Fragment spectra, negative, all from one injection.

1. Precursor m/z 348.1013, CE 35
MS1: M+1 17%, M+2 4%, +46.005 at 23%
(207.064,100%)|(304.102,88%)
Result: [M-H]- of C16H19N3O4S; a weak lead is Ampicillin, CC1(C)SC2C(NC(=O)C(N)c3ccccc3)C(=O)N2C1C(=O)O or something close to it. Estimated probability 0.64. tR 565 s.
Possible structures for C16H19N3O4S [M-H]- (probability): Ampicillin, CC1(C)SC2C(NC(=O)C(N)c3ccccc3)C(=O)N2C1C(=O)O: 49%; Penicillin T, CC1(C)SC2C(NC(=O)Cc3ccc(N)cc3)C(=O)N2C1C(=O)O: 8%; something else: 43%

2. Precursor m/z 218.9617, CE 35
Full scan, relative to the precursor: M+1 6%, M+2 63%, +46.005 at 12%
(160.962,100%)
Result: Composition C8H5Cl2O3-; not identified further. A better scan would help confirm this. Much of the strong signal is not assigned to this ion. tR 566 s.

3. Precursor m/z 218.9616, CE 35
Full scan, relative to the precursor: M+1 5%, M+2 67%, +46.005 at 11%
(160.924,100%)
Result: Composition C8H5Cl2O3-; not identified further. A better scan would help confirm this. Much of the strong signal is not assigned to this ion. tR 568 s.

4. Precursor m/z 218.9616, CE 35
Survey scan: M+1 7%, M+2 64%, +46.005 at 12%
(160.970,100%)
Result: Tentative composition C8H5Cl2O3-. Much of the strong signal is not assigned to this ion. tR 569 s.

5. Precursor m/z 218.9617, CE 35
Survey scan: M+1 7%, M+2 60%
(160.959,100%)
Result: Composition C8H5Cl2O3-; not identified further. A better scan would help confirm this. Much of the strong signal is not assigned to this ion. tR 571 s.

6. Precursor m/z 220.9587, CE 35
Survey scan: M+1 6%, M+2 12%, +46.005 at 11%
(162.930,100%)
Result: Composition C8H5Cl2O3-; not identified further. The selected precursor is its M+2 isotope peak. tR 572 s.

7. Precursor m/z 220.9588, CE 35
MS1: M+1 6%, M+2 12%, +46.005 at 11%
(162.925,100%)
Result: Composition C8H5Cl2O3-; not identified further. The selected precursor is its M+2 isotope peak. tR 573 s.

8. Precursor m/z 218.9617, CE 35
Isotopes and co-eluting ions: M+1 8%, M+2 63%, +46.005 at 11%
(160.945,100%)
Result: Tentative composition C8H5Cl2O3-. A better scan would help confirm this. Much of the strong signal is not assigned to this ion. tR 575 s.

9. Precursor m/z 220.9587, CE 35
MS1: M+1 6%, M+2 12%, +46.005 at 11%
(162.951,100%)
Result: Composition C8H5Cl2O3-; not identified further. The selected precursor is its M+2 isotope peak. tR 575 s.

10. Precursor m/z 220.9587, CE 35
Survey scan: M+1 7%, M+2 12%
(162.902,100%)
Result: Tentative composition C8H5Cl2O3-. The selected precursor is its M+2 isotope peak. tR 577 s.

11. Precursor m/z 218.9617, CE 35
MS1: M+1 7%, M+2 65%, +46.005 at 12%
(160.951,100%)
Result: Tentative composition C8H5Cl2O3-. Much of the strong signal is not assigned to this ion. tR 578 s.

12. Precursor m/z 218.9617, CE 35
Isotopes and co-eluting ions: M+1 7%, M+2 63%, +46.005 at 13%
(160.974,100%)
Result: Tentative composition C8H5Cl2O3-. A better scan would help confirm this. Much of the strong signal is not assigned to this ion. tR 580 s.

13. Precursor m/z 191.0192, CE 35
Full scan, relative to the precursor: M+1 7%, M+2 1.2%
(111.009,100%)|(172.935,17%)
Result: Tentative composition C6H7O7-. Estimated probability 0.89. tR 583 s.
Possible structures for C6H8O7 [M-H]- (probability): Citric acid, O=C(O)CC(O)(CC(=O)O)C(=O)O: 32%; Glucaro-1,4-lactone, O=C1OC(C(O)C(=O)O)C(O)C1O: 5%; something else: 63%
Fragment ions: 111.009 C5H3O3- (CH4O4 lost)

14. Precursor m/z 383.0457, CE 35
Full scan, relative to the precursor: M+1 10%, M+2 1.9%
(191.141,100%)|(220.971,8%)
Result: Tentative composition C12H15O14-. This ion alone may not settle the call. Much of the strong signal is not assigned to this ion. tR 584 s.

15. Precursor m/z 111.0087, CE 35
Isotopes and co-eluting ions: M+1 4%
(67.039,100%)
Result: Tentative composition C5H3O3-. Much of the strong signal is not assigned to this ion. tR 585 s.

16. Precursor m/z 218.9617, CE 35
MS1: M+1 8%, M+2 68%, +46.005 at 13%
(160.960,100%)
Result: Tentatively 2,4-Dichlorophenoxyacetic acid, O=C(O)COc1ccc(Cl)cc1Cl (C8H6Cl2O3, [M-H]-). Much of the strong signal is not assigned to this ion. tR 587 s.

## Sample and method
Listed for the study as a whole: Jatropha curcas, blank sample
Acquired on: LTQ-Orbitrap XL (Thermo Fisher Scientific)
Sample: dev stage: stage 3; organism: Jatropha curcas; isolate: KDRI2022_SE15_JC0003
Dataset: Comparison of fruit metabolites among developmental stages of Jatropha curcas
